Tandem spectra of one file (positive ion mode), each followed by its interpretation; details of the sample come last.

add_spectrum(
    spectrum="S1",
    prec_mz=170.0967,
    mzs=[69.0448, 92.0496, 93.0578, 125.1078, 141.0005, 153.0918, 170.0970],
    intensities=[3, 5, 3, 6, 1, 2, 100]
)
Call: Ion formula C12H12N+; adduct and structure open. RT = 5.4 min Collision energy 30.

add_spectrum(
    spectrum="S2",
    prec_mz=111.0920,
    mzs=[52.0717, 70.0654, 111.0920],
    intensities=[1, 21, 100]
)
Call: Ion formula C6H11N2+; adduct and structure open. A better scan would help confirm this. Estimated probability 0.98. RT = 5.7 min Collision energy 30.
Peaks: 70.0654: C4H8N+ (loss of C2H3N); 111.0920: C6H11N2+ (precursor)

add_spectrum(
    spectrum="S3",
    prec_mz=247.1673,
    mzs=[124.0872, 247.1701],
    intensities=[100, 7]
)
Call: Tentative composition C12H19N6+. Estimated probability 0.74. RT = 5.5 min Collision energy 30.
Peaks: 124.0872: C6H10N3+ (loss of C6H9N3); 247.1701: C12H19N6+ (precursor)

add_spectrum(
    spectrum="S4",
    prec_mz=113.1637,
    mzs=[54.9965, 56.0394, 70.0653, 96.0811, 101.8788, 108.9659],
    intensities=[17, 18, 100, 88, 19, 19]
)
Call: No annotation. RT = 5.5 min Collision energy 30.

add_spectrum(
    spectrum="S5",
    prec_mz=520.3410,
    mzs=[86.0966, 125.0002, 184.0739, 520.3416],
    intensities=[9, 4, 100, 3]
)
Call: Likely formula C26H50NO7P ([M+H]+, ion C26H51NO7P+). Likely class: Glycerophospholipids. Estimated probability 0.95. RT = 5.5 min Collision energy 30.
Peaks: 86.0966: C5H12N+; 125.0002: C2H6O4P+; 184.0739: C5H15NO4P+; 520.3416: C26H51NO7P+ (precursor)

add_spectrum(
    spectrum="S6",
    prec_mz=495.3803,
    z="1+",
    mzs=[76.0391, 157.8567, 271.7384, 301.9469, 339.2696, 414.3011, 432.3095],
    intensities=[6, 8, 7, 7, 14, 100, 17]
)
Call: Formula candidates: C28H51N2O5+ 0.48. By mass alone: 76.0391 C2H6NO2+. RT = 5.5 min Collision energy 30.

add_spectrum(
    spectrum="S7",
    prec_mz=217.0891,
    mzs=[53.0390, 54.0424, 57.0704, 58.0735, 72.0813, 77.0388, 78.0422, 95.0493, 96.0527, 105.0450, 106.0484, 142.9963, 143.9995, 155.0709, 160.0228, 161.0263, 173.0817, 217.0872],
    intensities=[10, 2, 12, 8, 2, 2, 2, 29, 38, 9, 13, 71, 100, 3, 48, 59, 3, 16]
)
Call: Probably not a sample metabolite as such: magnesium adduct ion, MgC4H16N3O4Na+. Estimated probability 0.55. RT = 5.7 min Collision energy 30.

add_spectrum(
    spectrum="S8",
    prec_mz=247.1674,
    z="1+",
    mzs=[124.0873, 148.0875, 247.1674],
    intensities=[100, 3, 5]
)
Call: Tentative composition C12H19N6+. Estimated probability 0.74. RT = 5.8 min Collision energy 30.
Peaks: 124.0873: C6H10N3+ (loss of C6H9N3); 247.1674: C12H19N6+ (precursor)

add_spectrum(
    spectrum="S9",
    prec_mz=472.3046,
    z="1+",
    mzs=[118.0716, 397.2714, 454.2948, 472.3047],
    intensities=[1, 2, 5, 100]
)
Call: Tentatively glycodeoxycholic acid, CC(CCC(=O)NCC(=O)O)C1CCC2C3CCC4CC(O)CCC4(C)C3CC(O)C12C (C26H43NO5, [M+Na]+). Likely class: Steroids and steroid derivatives. Estimated probability 0.53. RT = 5.5 min Collision energy 30.
Peaks: 397.2714: C24H38NaO3+ (loss of C2H5NO2); 454.2948: C26H41NNaO4+ (loss of H2O); 472.3047: C26H43NNaO5+ (precursor)
Ranked candidates for C26H43NO5 [M+Na]+: 0.53 glycodeoxycholic acid, CC(CCC(=O)NCC(=O)O)C1CCC2C3CCC4CC(O)CCC4(C)C3CC(O)C12C; 0.06 CC(CCC(=O)NCC(=O)O)C1CCC2C3C(O)CC4CCCCC4(C)C3CC(O)C12C (in silico); 0.04 Glycohyodeoxycholic acid, CC(CCC(=O)NCC(=O)O)C1CCC2C3CC(O)C4CC(O)CCC4(C)C3CCC12C; 0.37 other

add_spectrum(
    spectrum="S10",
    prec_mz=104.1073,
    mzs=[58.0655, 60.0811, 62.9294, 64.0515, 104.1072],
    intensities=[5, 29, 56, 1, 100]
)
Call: Ion formula C5H14NO+; adduct and structure open. Possibly formed in the source. RT = 5.8 min Collision energy 30.

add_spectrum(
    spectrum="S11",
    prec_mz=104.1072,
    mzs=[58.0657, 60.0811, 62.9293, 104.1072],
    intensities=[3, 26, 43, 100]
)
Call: Ion formula C5H14NO+; adduct and structure open. Possibly formed in the source. RT = 5.8 min Collision energy 30.

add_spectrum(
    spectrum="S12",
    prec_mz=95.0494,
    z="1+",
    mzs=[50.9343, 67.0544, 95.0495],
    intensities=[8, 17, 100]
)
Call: Tentatively Phenol, Oc1ccccc1 (C6H6O, [M+H]+). A better scan would help confirm this. Estimated probability 0.64. RT = 5.7 min Collision energy 30.
Peaks: 67.0544: C5H7+ (loss of CO); 95.0495: C6H7O+ (precursor)
Ranked candidates for C6H6O [M+H]+: 0.64 Phenol, Oc1ccccc1; 0.03 bicyclo[2.2.0]hex-5-en-2-one, O=C1CC2C=CC12; 0.33 other

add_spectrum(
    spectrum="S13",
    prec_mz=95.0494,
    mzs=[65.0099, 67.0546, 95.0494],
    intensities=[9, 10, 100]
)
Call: Tentatively Phenol, Oc1ccccc1 (C6H6O, [M+H]+). A better scan would help confirm this. Estimated probability 0.64. RT = 5.6 min Collision energy 30.
Peaks: 67.0546: C5H7+ (loss of CO); 95.0494: C6H7O+ (precursor)
Ranked candidates for C6H6O [M+H]+: 0.64 Phenol, Oc1ccccc1; 0.03 bicyclo[2.2.0]hex-5-en-2-one, O=C1CC2C=CC12; 0.33 other

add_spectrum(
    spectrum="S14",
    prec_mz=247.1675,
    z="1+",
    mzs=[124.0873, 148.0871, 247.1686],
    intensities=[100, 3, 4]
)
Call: Ion formula C12H19N6+; adduct and structure open. A better scan would help confirm this. Estimated probability 0.97. RT = 5.6 min Collision energy 30.
Peaks: 124.0873: C6H10N3+ (loss of C6H9N3); 247.1686: C12H19N6+ (precursor)

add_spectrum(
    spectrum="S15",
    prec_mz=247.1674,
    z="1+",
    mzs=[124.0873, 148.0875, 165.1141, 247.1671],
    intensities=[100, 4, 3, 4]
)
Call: Tentative composition C12H19N6+. Estimated probability 0.74. RT = 5.7 min Collision energy 30.
Peaks: 124.0873: C6H10N3+ (loss of C6H9N3); 247.1671: C12H19N6+ (precursor)

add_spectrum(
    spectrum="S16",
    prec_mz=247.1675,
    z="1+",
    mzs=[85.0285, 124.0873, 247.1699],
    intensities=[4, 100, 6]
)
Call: Ion formula C12H19N6+; adduct and structure open. A better scan would help confirm this. Estimated probability 0.97. RT = 5.5 min Collision energy 30.
Peaks: 124.0873: C6H10N3+ (loss of C6H9N3); 247.1699: C12H19N6+ (precursor)

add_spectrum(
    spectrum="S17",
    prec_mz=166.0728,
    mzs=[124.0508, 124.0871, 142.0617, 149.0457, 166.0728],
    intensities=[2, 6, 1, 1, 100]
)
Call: Likely formula C6H7N5O ([M+H]+, ion C6H8N5O+). RT = 5.6 min Collision energy 30.

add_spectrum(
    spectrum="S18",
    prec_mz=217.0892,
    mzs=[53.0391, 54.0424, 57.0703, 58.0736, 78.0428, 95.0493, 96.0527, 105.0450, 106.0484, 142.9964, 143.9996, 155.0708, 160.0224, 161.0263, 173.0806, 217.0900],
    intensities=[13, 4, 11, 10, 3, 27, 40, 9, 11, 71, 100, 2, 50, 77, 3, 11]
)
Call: Probably not a sample metabolite as such: magnesium adduct ion, MgC4H16N3O4Na+. Estimated probability 0.55. RT = 5.5 min Collision energy 30.

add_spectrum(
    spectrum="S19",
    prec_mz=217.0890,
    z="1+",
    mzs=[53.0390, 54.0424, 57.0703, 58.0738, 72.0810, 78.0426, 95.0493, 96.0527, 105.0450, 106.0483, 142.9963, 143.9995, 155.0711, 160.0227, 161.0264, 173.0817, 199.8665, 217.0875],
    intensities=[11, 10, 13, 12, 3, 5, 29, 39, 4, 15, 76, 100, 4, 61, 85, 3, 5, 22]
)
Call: Probably not a sample metabolite as such: magnesium adduct ion, MgC4H16N3O4Na+. Estimated probability 0.55. RT = 5.7 min Collision energy 30.

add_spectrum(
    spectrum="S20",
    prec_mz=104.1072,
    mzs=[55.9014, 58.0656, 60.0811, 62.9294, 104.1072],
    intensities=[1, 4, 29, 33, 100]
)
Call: Ion formula C5H14NO+; adduct and structure open. Possibly formed in the source. RT = 5.7 min Collision energy 30.

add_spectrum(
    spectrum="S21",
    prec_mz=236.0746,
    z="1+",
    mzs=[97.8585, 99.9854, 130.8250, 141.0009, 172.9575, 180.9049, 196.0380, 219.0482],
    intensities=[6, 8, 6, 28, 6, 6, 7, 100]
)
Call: Tentative composition C12H14NO2S+. Estimated probability 0.90. RT = 5.7 min Collision energy 30.
Peaks: 99.9854: C3H2NOS+ (loss of C9H12O); 141.0009: C6H5O2S+ (loss of C6H9N); 219.0482: C12H11O2S+ (loss of NH3)

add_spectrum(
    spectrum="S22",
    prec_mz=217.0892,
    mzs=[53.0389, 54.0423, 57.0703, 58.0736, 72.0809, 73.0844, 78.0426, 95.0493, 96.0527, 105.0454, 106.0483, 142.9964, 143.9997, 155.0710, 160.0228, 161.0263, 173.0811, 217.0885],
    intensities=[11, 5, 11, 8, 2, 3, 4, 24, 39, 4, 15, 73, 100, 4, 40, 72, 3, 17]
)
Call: Probably not a sample metabolite as such: magnesium adduct ion, MgC4H16N3O4Na+. Estimated probability 0.55. RT = 5.6 min Collision energy 30.

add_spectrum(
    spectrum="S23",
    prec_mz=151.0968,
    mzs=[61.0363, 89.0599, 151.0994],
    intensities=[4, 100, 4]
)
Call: Likely formula C6H14O4 ([M+H]+, ion C6H15O4+). A better scan would help confirm this. Estimated probability 0.79. RT = 5.8 min Collision energy 30.
Peaks: 89.0599: C4H9O2+ (loss of C2H6O2)
Ranked candidates for C6H14O4 [M+H]+: 0.37 Triethylene glycol, OCCOCCOCCO; 0.63 other

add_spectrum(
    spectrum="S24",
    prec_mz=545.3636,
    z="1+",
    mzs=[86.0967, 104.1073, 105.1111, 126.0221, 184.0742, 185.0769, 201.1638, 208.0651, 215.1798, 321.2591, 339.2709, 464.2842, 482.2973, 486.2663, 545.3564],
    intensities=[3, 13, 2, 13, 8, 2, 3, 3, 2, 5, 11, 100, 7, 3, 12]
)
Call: Tentatively CCOC1CCC2(C)C(C1)CC(O)C1C2CCC2(C)C(C(C)CCC(=O)NCCS(=O)(=O)O)CCC12 or a related isomer (C28H49NO6S, [M+NH4]+). Likely class: Steroids and steroid derivatives. Estimated probability 0.51. RT = 5.6 min Collision energy 30.
Peaks: 104.1073: C5H14NO+; 126.0221: C2H8NO3S+; 464.2842: C26H42NO4S+ (loss of C2H11NO2)
Ranked candidates for C28H49NO6S [M+NH4]+: 0.38 CCOC1CCC2(C)C(C1)CC(O)C1C2CCC2(C)C(C(C)CCC(=O)NCCS(=O)(=O)O)CCC12; 0.25 CCOC1CC2CC(O)CCC2(C)C2CCC3(C)C(C(C)CCC(=O)NCCS(=O)(=O)O)CCC3C12; 0.08 COC1CCC2(C)C(C1)CC(OC)C1C2CCC2(C)C(C(C)CCC(=O)NCCS(=O)(=O)O)CCC12; 0.29 other

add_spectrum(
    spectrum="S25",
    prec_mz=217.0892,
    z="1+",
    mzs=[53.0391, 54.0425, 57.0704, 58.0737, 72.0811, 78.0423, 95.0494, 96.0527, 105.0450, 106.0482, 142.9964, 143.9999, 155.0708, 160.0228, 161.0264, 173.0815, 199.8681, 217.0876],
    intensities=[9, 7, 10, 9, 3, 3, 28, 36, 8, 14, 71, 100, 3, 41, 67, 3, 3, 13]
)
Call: Probably not a sample metabolite as such: magnesium adduct ion, MgC4H16N3O4Na+. Estimated probability 0.55. RT = 5.8 min Collision energy 30.

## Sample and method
Organism or sample type: Homo sapiens
MS platform: Thermo Q Exactive Plus Orbitrap
This injection: method: HILIC, positive mode; time: time point 19; material: jejunum lumen supernatant; factor: Time point 19
Data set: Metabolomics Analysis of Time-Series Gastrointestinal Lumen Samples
